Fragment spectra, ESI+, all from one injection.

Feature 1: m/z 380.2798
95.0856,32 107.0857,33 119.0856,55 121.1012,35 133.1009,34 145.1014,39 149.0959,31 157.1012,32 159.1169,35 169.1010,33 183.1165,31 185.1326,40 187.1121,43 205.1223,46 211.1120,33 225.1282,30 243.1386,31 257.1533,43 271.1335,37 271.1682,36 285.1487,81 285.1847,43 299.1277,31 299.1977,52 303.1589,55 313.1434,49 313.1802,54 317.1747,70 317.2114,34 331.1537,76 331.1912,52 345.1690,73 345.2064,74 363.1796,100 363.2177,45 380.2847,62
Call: Low-mass fragments fit 169.1010 C13H13+, 159.1169 C12H15+, 157.1012 C12H13+, 149.0959 C10H13O+, 145.1014 C11H13+, 133.1009 C10H13+, 121.1012 C9H13+, 119.0856 C9H11+, 107.0857 C8H11+, 95.0856 C7H11+. No formula scored well. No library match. Elutes at 9.2 min.

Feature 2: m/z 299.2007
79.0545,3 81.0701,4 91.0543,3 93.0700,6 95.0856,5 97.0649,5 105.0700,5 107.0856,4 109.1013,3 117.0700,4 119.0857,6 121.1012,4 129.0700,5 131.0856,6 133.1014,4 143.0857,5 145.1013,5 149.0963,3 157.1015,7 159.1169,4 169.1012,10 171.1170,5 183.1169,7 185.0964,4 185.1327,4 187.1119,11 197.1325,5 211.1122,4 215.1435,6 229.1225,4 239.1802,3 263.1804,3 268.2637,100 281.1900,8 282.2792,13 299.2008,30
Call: The ion is C20H27O2+. Much of the strong signal is not assigned to this ion. Elutes at 9.2 min.

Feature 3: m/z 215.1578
79.0545,4[C6H7+ (C5H16N2S lost)] 81.0701,46[C6H9+ (C5H14N2S lost)] 83.0857,17[C6H11+ (C5H12N2S lost)] 88.0217,12[C3H6NS+ (C8H17N lost)] 95.0856,100[C7H11+ (C4H12N2S lost)] 99.0805,2 105.0699,7[C8H9+ (C3H14N2S lost)] 116.0529,53[C5H10NS+ (C6H13N lost)] 123.0441,15 123.0805,52 142.0685,6[C7H12NS+ (C4H11N lost)] 155.1068,31 215.1583,35[precursor]
Call: C11H23N2S+; most likely C11H22N2S as [M+H]+. No structure assigned. (p = 0.75). Elutes at 9.2 min.
Candidates for C11H22N2S [M+H]+, with the chance of each: 3-cyclohexyl-1,1-diethylthiourea, CCN(CC)C(=S)NC1CCCCC1 (0.10); something else (0.90)

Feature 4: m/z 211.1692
79.0544,10[C6H7+ (C7H16O2 lost)] 81.0701,46[C6H9+ (C7H14O2 lost)] 83.0493,3 83.0857,32[C6H11+ (C7H12O2 lost)] 85.0649,6[C5H9O+ (C8H14O lost)] 91.0543,15[C7H7+ (C6H16O2 lost)] 93.0700,21[C7H9+ (C6H14O2 lost)] 95.0856,100[C7H11+ (C6H12O2 lost)] 97.0649,13[C6H9O+ (C7H14O lost)] 97.1012,24[C7H13+ (C6H10O2 lost)] 99.0805,3 105.0699,15[C8H9+ (C5H14O2 lost)] 107.0856,13[C8H11+ (C5H12O2 lost)] 109.0649,2 109.1013,55[C8H13+ (C5H10O2 lost)] 111.0805,9[C7H11O+ (C6H12O lost)] 111.1169,3 119.0856,32 121.1012,8[C9H13+ (C4H10O2 lost)] 123.0805,6[C8H11O+ (C5H12O lost)] 123.1168,5[C9H15+ (C4H8O2 lost)] 125.0962,2 133.1012,33[C10H13+ (C3H10O2 lost)] 135.1168,8[C10H15+ (C3H8O2 lost)] 137.0962,9[C9H13O+ (C4H10O lost)] 147.0806,3 147.1169,15[C11H15+ (C2H8O2 lost)] 149.1326,12[C11H17+ (C2H6O2 lost)] 151.1119,3 151.1482,12[C11H19+ (C2H4O2 lost)] 175.1482,60[C13H19+ (2 H2O lost)] 193.1588,22[C13H21O+ (H2O lost)] 211.1696,14[precursor]
Call: Likely the lipid FA 13:1;O (C13H24O3, [M+H-H2O]+). (p = 0.73). Elutes at 9.2 min.

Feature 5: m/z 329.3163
98.9843,30 174.9923,3 268.2637,100[C17H34NO+ (C2H7NO lost)] 329.3160,11[precursor]
Call: [M+H]+ of C19H40N2O2; a weak lead is N,N-dimethyl-3-(tetradecanoylamino)propan-1-amine oxide, CCCCCCCCCCCCCC(=O)NCCC[N+](C)(C)[O-] or something close to it. Class: Fatty Acyls. (p = 0.57). Elutes at 9.3 min.
Candidates for C19H40N2O2 [M+H]+, with the chance of each: N,N-dimethyl-3-(tetradecanoylamino)propan-1-amine oxide, CCCCCCCCCCCCCC(=O)NCCC[N+](C)(C)[O-] (0.57); something else (0.43)

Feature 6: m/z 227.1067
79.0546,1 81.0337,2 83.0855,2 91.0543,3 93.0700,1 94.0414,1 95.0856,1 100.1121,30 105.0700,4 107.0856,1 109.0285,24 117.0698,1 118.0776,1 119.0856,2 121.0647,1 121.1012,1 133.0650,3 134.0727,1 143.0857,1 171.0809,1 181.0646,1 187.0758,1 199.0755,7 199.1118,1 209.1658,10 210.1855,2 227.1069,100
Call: Best ion formula, uncertain: C15H15O2+. Elutes at 9.3 min.

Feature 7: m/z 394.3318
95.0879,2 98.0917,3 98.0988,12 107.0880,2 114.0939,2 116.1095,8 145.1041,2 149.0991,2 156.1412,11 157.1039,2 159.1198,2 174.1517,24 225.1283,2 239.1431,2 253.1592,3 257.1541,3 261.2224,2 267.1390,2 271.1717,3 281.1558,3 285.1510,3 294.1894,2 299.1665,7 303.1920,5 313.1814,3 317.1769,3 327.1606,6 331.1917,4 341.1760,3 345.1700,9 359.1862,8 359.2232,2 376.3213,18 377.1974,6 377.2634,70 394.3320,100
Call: The ion is C24H44NO3+. This scan alone may not settle the call. Elutes at 9.3 min.

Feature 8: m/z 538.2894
86.0966,15[C5H12N+] 91.0543,2 93.0700,2 95.0857,2 104.1071,100[C5H14NO+] 105.0699,2 107.0856,2 119.0857,2 133.1012,3 146.9819,16[C2H5NaO4P+] 479.2174,55[C23H37NaO7P+ (C3H9N lost)] 538.2916,11[precursor]
Call: A weak lead: LPC 18:4, C26H46NO7P, [M+Na]+. (p = 0.59). Elutes at 9.3 min.

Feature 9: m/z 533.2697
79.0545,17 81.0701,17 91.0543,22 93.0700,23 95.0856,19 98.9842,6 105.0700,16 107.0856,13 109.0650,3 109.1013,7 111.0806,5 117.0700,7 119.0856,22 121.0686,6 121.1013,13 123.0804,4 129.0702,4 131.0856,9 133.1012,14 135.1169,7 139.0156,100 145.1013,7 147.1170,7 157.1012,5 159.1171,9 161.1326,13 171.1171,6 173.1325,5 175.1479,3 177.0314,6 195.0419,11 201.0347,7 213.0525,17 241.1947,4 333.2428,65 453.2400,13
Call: Low-mass fragments fit 173.1325 C13H17+, 171.1171 C13H15+, 161.1326 C12H17+, 159.1171 C12H15+, 147.1170 C11H15+, 145.1013 C11H13+, 135.1169 C10H15+, 133.1012 C10H13+, 131.0856 C10H11+, 121.1013 C9H13+, 119.0856 C9H11+, 117.0700 C9H9+, 109.1013 C8H13+, 107.0856 C8H11+, 105.0700 C8H9+, 95.0856 C7H11+, 93.0700 C7H9+, 91.0543 C7H7+, 81.0701 C6H9+, 79.0545 C6H7+. Formula candidates: C26H46O7PS+ (100% of fragment height). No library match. Elutes at 9.3 min.

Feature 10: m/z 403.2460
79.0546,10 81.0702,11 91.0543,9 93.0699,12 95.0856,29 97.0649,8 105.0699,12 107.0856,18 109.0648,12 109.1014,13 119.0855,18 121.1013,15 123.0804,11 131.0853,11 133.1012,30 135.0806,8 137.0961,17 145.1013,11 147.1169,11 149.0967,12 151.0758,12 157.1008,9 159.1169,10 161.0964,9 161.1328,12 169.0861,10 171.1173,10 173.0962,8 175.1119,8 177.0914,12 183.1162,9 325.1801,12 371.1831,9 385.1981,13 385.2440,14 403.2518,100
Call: Low-mass fragments fit 171.1173 C13H15+, 169.0861 C9H13O3+, 161.1328 C12H17+, 159.1169 C12H15+, 151.0758 C9H11O2+, 149.0967 C10H13O+, 147.1169 C11H15+, 145.1013 C11H13+, 137.0961 C9H13O+, 135.0806 C9H11O+, 133.1012 C10H13+, 131.0853 C10H11+, 123.0804 C8H11O+, 121.1013 C9H13+, 119.0855 C9H11+, 109.1014 C8H13+, 109.0648 C7H9O+, 107.0856 C8H11+, 105.0699 C8H9+, 97.0649 C6H9O+, 95.0856 C7H11+, 93.0699 C7H9+, 91.0543 C7H7+, 81.0702 C6H9+, 79.0546 C6H7+. No formula scored well. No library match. Elutes at 9.4 min.

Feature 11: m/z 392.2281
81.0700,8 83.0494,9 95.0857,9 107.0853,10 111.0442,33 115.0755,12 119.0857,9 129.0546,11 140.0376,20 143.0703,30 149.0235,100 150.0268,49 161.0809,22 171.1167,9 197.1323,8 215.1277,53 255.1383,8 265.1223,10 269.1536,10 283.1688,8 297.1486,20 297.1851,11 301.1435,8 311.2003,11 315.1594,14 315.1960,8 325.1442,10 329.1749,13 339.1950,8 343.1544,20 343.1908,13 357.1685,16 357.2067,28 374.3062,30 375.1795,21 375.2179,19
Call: The ion is C18H34NO8+. This scan alone may not settle the call. Much of the strong signal is not assigned to this ion. Elutes at 9.4 min.

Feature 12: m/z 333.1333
81.0701,26[C6H9+] 95.0856,22[C7H11+] 105.0700,22[C8H9+] 107.0857,32[C8H11+] 109.0649,27[C7H9O+] 109.1013,54[C8H13+] 119.0856,24[C9H11+] 121.1013,25[C9H13+] 133.1013,22[C10H13+] 135.0804,25[C9H11O+ (C9H10O5 lost)] 145.1014,29[C11H13+ (C7H8O6 lost)] 149.0962,24[C10H13O+ (C8H8O5 lost)] 157.1014,26[C12H13+ (C6H8O6 lost)] 159.1169,29[C12H15+ (C6H6O6 lost)] 171.1168,38[C13H15+ (C5H6O6 lost)] 173.0965,24[C12H13O+ (C6H8O5 lost)] 173.1324,29[C13H17+ (C5H4O6 lost)] 185.0963,22[C13H13O+ (C5H8O5 lost)] 185.1326,26[C14H17+ (C4H4O6 lost)] 199.1120,23[C14H15O+ (C4H6O5 lost)] 213.0914,37[C14H13O2+ (C4H8O4 lost)] 213.1270,26[C15H17O+ (C3H4O5 lost)] 227.1069,25[C15H15O2+ (C3H6O4 lost)] 241.1225,22[C16H17O2+ (C2H4O4 lost)] 255.1018,23[C16H15O3+ (C2H6O3 lost)] 255.1745,22 259.0965,25[C15H15O4+ (C3H6O2 lost)] 259.1335,23[C16H19O3+ (C2H2O3 lost)] 273.1487,27 287.1281,100[C17H19O4+ (CH2O2 lost)] 287.1976,28 297.1850,32 301.1438,28 315.1225,40[C18H19O5+ (H2O lost)] 315.1590,23 315.1955,62
Call: C18H21O6+; most likely C18H20O6 as [M+H]+. No structure assigned. (p = 0.83). Elutes at 9.4 min.

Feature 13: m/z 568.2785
79.0545,17[C6H7+] 81.0701,26[C6H9+] 85.0649,13[C5H9O+] 91.0543,9[C7H7+] 93.0700,28[C7H9+] 95.0856,18[C7H11+] 99.0805,8[C6H11O+] 105.0700,8[C8H9+] 107.0856,20[C8H11+] 109.1012,14[C8H13+] 111.0805,5[C7H11O+] 117.0698,6[C9H9+] 119.0857,10[C9H11+] 121.1013,28[C9H13+] 123.1170,12[C9H15+] 127.0390,5[C6H7O3+] 131.0857,19[C10H11+] 133.1012,20[C10H13+] 135.0808,6[C9H11O+] 135.1169,56[C10H15+] 137.0962,5[C9H13O+] 137.1326,7[C10H17+] 145.1013,19[C11H13+] 147.1169,20[C11H15+] 149.0965,8[C10H13O+] 149.1326,41[C11H17+] 159.1170,22[C12H15+] 161.1326,7[C12H17+] 163.1118,6[C11H15O+] 173.1327,19[C13H17+] 187.1483,6[C14H19+] 205.1952,15[C15H25+] 215.1797,100[C16H23+] 233.1902,98[C16H25O+] 307.2278,8[C19H31O3+] 325.2382,16[C19H33O4+]
Call: A weak lead: SQMG 16:3, C25H42O11S, [M+NH4]+. (p = 0.73). Elutes at 9.4 min.

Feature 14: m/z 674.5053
86.0965,2 89.0598,2 95.0493,2 95.0855,2 97.0648,3 99.0806,5[C6H11O+] 101.0962,4 104.1070,6 115.0754,17[C6H11O2+] 117.0911,100[C6H13O2+] 135.0806,2 175.1331,39[C9H19O3+] 184.0736,7 233.1746,15[C12H25O4+] 291.2177,3
Call: [M+NH4]+ of C33H68O12; probably PPG (11), CC(O)COC(C)COC(C)COC(C)COC(C)COC(C)COC(C)COC(C)COC(C)COC(C)COC(C)CO or a near isomer. Class: Organooxygen compounds. (p = 0.82). Elutes at 9.4 min.
Candidates for C33H68O12 [M+NH4]+, with the chance of each: PPG (11), CC(O)COC(C)COC(C)COC(C)COC(C)COC(C)COC(C)COC(C)COC(C)COC(C)COC(C)CO (0.43); something else (0.57)

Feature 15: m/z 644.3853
81.0701,9[C6H9+] 83.0856,4 85.0285,9[C4H5O2+] 85.1014,5[C6H13+] 91.0390,5[C3H7O3+] 93.0699,5[C7H9+] 95.0492,4[C6H7O+] 95.0856,15[C7H11+] 97.0285,5[C5H5O2+] 97.0648,4 97.1013,4[C7H13+] 102.0551,5 105.0697,4[C8H9+] 107.0858,3 109.1013,12[C8H13+] 111.1166,3 119.0856,3 121.1012,4 123.1169,4 127.0389,6[C6H7O3+] 131.0859,3 133.1016,3 135.0803,4 137.1322,3 145.0498,7[C6H9O4+] 147.0803,4 149.0957,3 159.1169,3 163.0601,4[C6H11O5+] 185.0961,3 211.2056,17[C14H27O+] 229.2161,5[C14H29O2+] 259.1692,4[C17H23O2+] 285.2426,100[C17H33O3+] 303.2534,25[C17H35O4+] 562.3729,3
Call: Best ion formula, uncertain: C29H58NO14+. Elutes at 9.4 min.

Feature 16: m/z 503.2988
79.0544,22[C6H7+] 81.0700,29[C6H9+] 83.0493,16[C5H7O+] 89.0599,62[C4H9O2+] 91.0543,16[C7H7+] 93.0699,37[C7H9+] 95.0493,21[C6H7O+] 95.0857,45[C7H11+] 97.0650,16[C6H9O+] 98.9842,21[H4O4P+] 105.0700,26[C8H9+] 107.0855,41[C8H11+] 109.0651,23[C7H9O+] 109.1013,34[C8H13+] 119.0856,36[C9H11+] 121.1018,27[C9H13+] 123.0803,27[C8H11O+] 123.1168,20[C9H15+] 131.0857,22[C10H11+] 131.1068,95[C7H15O2+] 133.1013,38[C10H13+] 135.0801,28[C9H11O+] 135.1172,27[C10H15+] 137.0959,17[C9H13O+] 145.1018,31[C11H13+] 145.1221,43[C8H17O2+] 147.1171,29[C11H15+] 157.1012,24[C12H13+] 159.1167,22[C12H15+] 163.0753,17[C10H11O2+] 163.1116,17[C11H15O+] 171.1167,18[C13H15+] 215.1800,24[C16H23+] 243.0996,77[C8H20O6P+] 313.2745,18[C19H37O3+ (C3H11O7P lost)] 314.2776,100
Call: C22H48O10P+; most likely C22H47O10P as [M+H]+. No structure assigned. This scan alone may not settle the call. (p = 0.82). Elutes at 9.4 min.
Candidates for C22H47O10P [M+H]+, with the chance of each: CCCCOCCOCCOP(=O)(OCCOCCOCCC)OCCOCCOCCC (in silico) (0.17); something else (0.83)

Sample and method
Source given for the study: Ocean Environmental Samples
MS platform: Q Exactive
Method: Q Exactive
Title: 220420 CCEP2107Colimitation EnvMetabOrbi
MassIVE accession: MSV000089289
